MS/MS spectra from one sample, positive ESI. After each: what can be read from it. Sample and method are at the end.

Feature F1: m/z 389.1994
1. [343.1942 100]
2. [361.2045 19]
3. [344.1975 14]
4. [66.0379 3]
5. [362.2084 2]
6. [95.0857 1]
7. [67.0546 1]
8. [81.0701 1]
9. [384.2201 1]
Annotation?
Neutral losses: CO to 361.2045, CH2O2 to 343.1942. Ranked ion formulas (unconfirmed): C19H33O6S+ 0.34; C22H30ClN2O2+ 0.10. Eluted at 23.6 min.

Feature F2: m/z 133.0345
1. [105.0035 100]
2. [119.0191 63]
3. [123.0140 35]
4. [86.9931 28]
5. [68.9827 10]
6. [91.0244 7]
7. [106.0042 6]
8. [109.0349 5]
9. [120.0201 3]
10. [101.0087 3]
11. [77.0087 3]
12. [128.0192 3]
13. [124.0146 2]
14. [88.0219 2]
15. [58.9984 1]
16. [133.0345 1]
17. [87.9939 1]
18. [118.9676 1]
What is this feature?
Reads as magnesium adduct ion (MgC3H9O4+). Eluted at 23.6 min.

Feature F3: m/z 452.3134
1. [280.2996 100] C19H38N+ (loss of C3H9O6P)
2. [452.3135 56] C22H47NO6P+ (precursor)
3. [298.3102 48] C19H40NO+ (loss of C3H7O5P)
4. [434.3025 27] C22H45NO5P+ (loss of H2O)
5. [281.3028 10]
6. [378.2759 9] C19H41NO4P+ (loss of C3H6O2)
7. [155.0102 8] C3H8O5P+
8. [299.3137 5]
9. [435.3056 4]
10. [89.0599 3]
11. [142.0263 3]
12. [84.0811 3]
13. [198.0519 2]
14. [97.1013 2]
15. [57.0707 2]
16. [133.0866 2]
17. [98.9841 1]
18. [83.0855 1]
Identity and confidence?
A weak lead: LPE O-17:1, C22H46NO6P, [M+H]+. Eluted at 23.6 min.

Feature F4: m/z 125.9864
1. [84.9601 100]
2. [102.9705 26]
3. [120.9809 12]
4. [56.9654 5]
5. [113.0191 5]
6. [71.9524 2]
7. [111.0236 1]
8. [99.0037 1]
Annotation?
Reads as calcium adduct ion (CaC3H4NO2+). Eluted at 23.5 min.

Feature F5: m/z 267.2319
1. [217.1952 100] C16H25+ (loss of CH6O2)
2. [235.2055 78] C16H27O+ (loss of CH4O)
3. [69.0704 43] C5H9+ (loss of C12H22O2)
4. [83.0859 40] C6H11+ (loss of C11H20O2)
5. [95.0859 38] C7H11+ (loss of C10H20O2)
6. [81.0703 37] C6H9+ (loss of C11H22O2)
7. [97.1016 34] C7H13+ (loss of C10H18O2)
8. [133.1009 27] C10H13+ (loss of C7H18O2)
9. [109.1014 26] C8H13+ (loss of C9H18O2)
10. [135.1169 24] C10H15+ (loss of C7H16O2)
11. [161.1325 24]
12. [111.1171 21] C8H15+ (loss of C9H16O2)
13. [121.1012 20] C9H13+ (loss of C8H18O2)
14. [151.1477 20] C11H19+ (loss of C6H12O2)
15. [147.1168 20]
16. [67.0548 16] C5H7+
17. [137.1325 16] C10H17+ (loss of C7H14O2)
18. [123.1169 15] C9H15+ (loss of C8H16O2)
Annotation?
Ion formula C17H31O2+; adduct and structure open. Eluted at 23.6 min.

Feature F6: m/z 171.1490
1. [171.1491 100] C9H19N2O+ (precursor)
2. [89.0713 58] C3H9N2O+ (loss of C6H10)
3. [72.0449 27] C3H6NO+ (loss of C6H13N)
4. [84.9601 14]
5. [83.0859 8] C6H11+ (loss of C3H8N2O)
6. [69.0704 7] C5H9+ (loss of C4H10N2O)
7. [129.0699 7]
8. [143.0855 4]
9. [102.9704 3]
10. [55.0550 3] C4H7+ (loss of C5H12N2O)
11. [120.9808 3]
12. [125.1325 2]
13. [97.1015 2]
14. [90.0747 2]
15. [97.0648 1]
16. [111.0806 1]
17. [57.0704 1]
18. [95.0856 1]
Best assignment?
Tentatively 3-Cyclohexyl-1,1-dimethylurea, CN(C)C(=O)NC1CCCCC1 (C9H18N2O, [M+H]+). Eluted at 23.5 min.
Ranked candidates for C9H18N2O [M+H]+: 3-Cyclohexyl-1,1-dimethylurea, CN(C)C(=O)NC1CCCCC1 (0.62); none of these (0.38)

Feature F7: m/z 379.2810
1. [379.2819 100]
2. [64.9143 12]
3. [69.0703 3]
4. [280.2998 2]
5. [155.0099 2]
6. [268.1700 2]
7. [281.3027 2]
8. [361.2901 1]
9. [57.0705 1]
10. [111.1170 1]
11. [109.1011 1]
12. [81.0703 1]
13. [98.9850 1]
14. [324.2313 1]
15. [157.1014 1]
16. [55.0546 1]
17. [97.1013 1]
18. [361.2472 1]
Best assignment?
Best ion formula, uncertain: C21H40NaO4+. This ion alone may not settle the call. Eluted at 23.6 min.

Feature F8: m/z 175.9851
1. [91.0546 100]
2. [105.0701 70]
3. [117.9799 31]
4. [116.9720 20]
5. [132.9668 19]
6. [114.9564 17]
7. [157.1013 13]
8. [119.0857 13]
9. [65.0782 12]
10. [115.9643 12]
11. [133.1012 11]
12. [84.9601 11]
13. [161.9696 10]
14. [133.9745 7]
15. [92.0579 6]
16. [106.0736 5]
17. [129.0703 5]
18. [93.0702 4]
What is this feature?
Likely inorganic or metal-containing ion. A better scan would help confirm this. Eluted at 23.5 min.

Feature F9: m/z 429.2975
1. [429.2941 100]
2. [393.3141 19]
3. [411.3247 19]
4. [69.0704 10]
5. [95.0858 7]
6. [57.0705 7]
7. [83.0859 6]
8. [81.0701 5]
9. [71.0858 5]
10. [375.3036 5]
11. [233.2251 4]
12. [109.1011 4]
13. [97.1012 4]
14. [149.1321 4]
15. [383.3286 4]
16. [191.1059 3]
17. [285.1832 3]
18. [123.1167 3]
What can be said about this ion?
By mass alone: 149.1321 C11H17+, 123.1167 C9H15+, 109.1011 C8H13+, 97.1012 C7H13+, 95.0858 C7H11+, 83.0859 C6H11+, 81.0701 C6H9+, 71.0858 C5H11+, 69.0704 C5H9+, 57.0705 C4H9+. Eluted at 23.5 min.

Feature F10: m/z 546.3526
1. [104.1072 100] C5H14NO+
2. [487.2792 66] C23H45NaO7P+ (loss of C3H9N)
3. [546.3523 28] C26H54NNaO7P+ (precursor)
4. [86.0968 14] C5H12N+
5. [146.9817 13] C2H5NaO4P+
6. [488.2829 8]
7. [341.3048 6] C21H41O3+
8. [105.1105 2]
9. [60.0814 2]
10. [443.2541 1]
Best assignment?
Ion C26H54NNaO7P+, likely [M+Na]+ of C26H54NO7P; structure open. Likely class: Glycerophospholipids. Eluted at 23.6 min.

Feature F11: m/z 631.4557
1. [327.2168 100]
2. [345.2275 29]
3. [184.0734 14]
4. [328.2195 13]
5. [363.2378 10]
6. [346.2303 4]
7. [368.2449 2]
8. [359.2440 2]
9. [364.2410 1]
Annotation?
Ranked ion formulas (unconfirmed): C38H63O7+ 0.67. The first would be C38H62O7 as [M+H]+. If C38H63O7+: fragments: 363.2378 C18H35O7+, 345.2275 C18H33O6+, 327.2168 C18H31O5+. Eluted at 23.6 min.

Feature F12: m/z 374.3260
1. [265.2525 100] C18H33O+ (loss of C3H11NO3)
2. [328.2196 74]
3. [339.2888 61] C21H39O3+ (loss of H2O + NH3)
4. [247.2416 56] C18H31+ (loss of C3H13NO4)
5. [327.2169 54]
6. [343.1941 38]
7. [95.0858 33] C7H11+
8. [83.0857 30] C6H11+
9. [69.0703 26] C5H9+
10. [135.1164 26] C10H15+
11. [109.1016 25] C8H13+
12. [81.0704 25] C6H9+
13. [223.1471 25]
14. [249.1640 23]
15. [97.1015 23] C7H13+
16. [221.1323 22]
17. [346.2293 22]
18. [123.1168 22] C9H15+
What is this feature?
A weak lead: MG 18:1, C21H40O4, [M+NH4]+. This ion alone may not settle the call. Eluted at 23.6 min.

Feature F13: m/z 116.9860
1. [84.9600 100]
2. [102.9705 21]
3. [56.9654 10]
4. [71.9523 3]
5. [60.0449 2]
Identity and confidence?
Likely inorganic or metal-containing ion. Eluted at 23.6 min.

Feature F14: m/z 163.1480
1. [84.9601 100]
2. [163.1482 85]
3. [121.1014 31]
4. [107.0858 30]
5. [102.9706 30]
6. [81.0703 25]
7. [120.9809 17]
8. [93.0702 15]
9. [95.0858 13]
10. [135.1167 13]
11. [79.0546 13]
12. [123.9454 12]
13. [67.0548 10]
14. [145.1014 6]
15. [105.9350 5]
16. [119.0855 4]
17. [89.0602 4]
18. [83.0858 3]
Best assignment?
Ion formula C12H19+; adduct and structure open. Eluted at 23.5 min.

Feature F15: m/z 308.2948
1. [308.2947 100] C20H38NO+ (precursor)
2. [291.2681 60] C20H35O+ (loss of NH3)
3. [95.0859 51] C7H11+
4. [81.0703 50] C6H9+
5. [109.1013 35] C8H13+ (loss of C12H25NO)
6. [83.0859 32] C6H11+
7. [273.2575 29] C20H33+ (loss of H2O + NH3)
8. [97.1016 29] C7H13+
9. [69.0704 28] C5H9+
10. [123.1169 23] C9H15+ (loss of C11H23NO)
11. [121.1014 21] C9H13+ (loss of C11H25NO)
12. [67.0547 18] C5H7+
13. [135.1170 18] C10H15+ (loss of C10H23NO)
14. [72.0449 16] C3H6NO+
15. [128.1071 16] C7H14NO+ (loss of C13H24)
16. [57.0706 16] C4H9+
17. [114.0916 15] C6H12NO+ (loss of C14H26)
18. [93.0702 14] C7H9+
Annotation?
A weak lead: FA 20:2 amide, C20H37NO, [M+H]+. Eluted at 23.6 min.

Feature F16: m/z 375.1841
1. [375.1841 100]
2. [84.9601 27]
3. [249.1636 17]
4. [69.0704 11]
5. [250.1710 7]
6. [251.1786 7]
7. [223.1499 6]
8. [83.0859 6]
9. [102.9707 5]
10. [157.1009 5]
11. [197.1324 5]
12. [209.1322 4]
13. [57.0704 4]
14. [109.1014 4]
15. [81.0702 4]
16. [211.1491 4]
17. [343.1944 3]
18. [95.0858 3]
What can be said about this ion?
By mass alone: 157.1009 C12H13+, 109.1014 C8H13+, 95.0858 C7H11+, 83.0859 C6H11+, 81.0702 C6H9+, 69.0704 C5H9+, 57.0704 C4H9+. Eluted at 23.5 min.

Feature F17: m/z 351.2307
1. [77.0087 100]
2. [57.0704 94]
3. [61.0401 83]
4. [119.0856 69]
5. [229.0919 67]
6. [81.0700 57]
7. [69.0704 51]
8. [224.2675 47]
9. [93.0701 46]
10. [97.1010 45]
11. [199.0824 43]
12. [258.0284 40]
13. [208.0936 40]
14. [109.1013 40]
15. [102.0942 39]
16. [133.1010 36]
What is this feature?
Best ion formula, uncertain: C22H32NaO2+. This ion alone may not settle the call. Eluted at 23.5 min.

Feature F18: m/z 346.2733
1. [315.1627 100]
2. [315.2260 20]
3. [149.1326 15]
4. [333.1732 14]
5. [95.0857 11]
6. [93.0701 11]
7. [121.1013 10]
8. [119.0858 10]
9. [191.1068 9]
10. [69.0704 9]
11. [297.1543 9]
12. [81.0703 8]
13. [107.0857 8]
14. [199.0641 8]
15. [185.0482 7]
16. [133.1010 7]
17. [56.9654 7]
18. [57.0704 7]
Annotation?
Best ion formula, uncertain: C22H36NO2+. This ion alone may not settle the call. Much of the strong signal is not assigned to this ion. Eluted at 23.5 min.

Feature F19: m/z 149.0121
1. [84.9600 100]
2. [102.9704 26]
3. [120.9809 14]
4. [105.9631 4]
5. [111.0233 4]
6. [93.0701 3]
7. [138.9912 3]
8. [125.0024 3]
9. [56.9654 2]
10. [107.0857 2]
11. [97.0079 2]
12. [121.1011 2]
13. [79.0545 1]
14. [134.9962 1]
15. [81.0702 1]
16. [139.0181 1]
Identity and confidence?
Reads as calcium adduct ion (CaC3H9O4+). Eluted at 23.5 min.

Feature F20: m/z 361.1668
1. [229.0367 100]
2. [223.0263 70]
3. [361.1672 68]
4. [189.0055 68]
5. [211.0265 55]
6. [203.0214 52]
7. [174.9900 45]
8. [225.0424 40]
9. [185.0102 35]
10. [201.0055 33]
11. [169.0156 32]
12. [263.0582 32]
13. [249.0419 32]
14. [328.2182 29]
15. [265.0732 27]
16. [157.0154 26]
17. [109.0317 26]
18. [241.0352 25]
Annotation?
Likely metal adduct ion. Eluted at 23.6 min.

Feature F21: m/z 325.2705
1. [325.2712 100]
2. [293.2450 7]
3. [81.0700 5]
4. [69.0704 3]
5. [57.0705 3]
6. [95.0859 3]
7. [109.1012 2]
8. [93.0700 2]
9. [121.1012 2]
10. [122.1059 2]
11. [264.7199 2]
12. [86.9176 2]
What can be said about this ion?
Neutral losses: CH4O to 293.2450. By mass alone: 121.1012 C9H13+, 109.1012 C8H13+, 95.0859 C7H11+, 93.0700 C7H9+, 81.0700 C6H9+, 69.0704 C5H9+, 57.0705 C4H9+. Eluted at 23.6 min.

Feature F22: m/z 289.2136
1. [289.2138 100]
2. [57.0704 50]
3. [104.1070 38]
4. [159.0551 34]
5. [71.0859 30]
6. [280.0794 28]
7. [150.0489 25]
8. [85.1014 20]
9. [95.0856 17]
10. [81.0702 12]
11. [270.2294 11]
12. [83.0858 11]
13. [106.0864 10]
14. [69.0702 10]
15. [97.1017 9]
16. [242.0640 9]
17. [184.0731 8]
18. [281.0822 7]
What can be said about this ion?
Ion formula C17H30NaO2+; adduct and structure open. This ion alone may not settle the call. Eluted at 23.7 min.

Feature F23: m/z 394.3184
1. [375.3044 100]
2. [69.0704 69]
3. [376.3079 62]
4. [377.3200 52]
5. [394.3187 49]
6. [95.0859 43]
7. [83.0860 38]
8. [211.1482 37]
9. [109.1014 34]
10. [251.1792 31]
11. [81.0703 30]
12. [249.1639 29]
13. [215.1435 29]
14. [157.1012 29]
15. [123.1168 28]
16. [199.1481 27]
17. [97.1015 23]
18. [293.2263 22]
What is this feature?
Ion formula C28H41O+; adduct and structure open. The selected precursor is its M+1 isotope peak. Eluted at 23.5 min.

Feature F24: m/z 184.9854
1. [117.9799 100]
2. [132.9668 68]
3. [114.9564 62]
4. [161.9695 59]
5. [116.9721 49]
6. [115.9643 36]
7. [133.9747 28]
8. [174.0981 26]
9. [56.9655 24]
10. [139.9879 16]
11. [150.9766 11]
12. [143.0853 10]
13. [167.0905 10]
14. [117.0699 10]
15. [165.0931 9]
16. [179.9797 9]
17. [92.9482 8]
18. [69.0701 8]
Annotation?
Likely inorganic or metal-containing ion. Eluted at 23.5 min.

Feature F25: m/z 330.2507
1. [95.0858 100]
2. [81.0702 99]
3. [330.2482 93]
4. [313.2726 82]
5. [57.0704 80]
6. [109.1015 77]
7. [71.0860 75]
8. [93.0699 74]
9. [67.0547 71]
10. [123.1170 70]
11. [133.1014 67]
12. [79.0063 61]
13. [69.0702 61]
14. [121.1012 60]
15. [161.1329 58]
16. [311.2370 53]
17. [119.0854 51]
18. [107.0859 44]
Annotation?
By mass alone: 161.1329 C12H17+, 133.1014 C10H13+, 123.1170 C9H15+, 121.1012 C9H13+, 119.0854 C9H11+, 109.1015 C8H13+, 107.0859 C8H11+, 95.0858 C7H11+, 93.0699 C7H9+, 81.0702 C6H9+, 71.0860 C5H11+, 69.0702 C5H9+, 67.0547 C5H7+, 57.0704 C4H9+. Eluted at 23.6 min.

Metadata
Organism: Pavona decussata
Mass spectrometer: ThermoTM Q-ExactiveTM mass spectrometer
Preparation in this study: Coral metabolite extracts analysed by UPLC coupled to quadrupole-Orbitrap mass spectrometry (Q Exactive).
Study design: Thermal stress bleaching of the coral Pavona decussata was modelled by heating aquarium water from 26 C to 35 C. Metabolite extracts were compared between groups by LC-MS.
Run details: material: coral
Study: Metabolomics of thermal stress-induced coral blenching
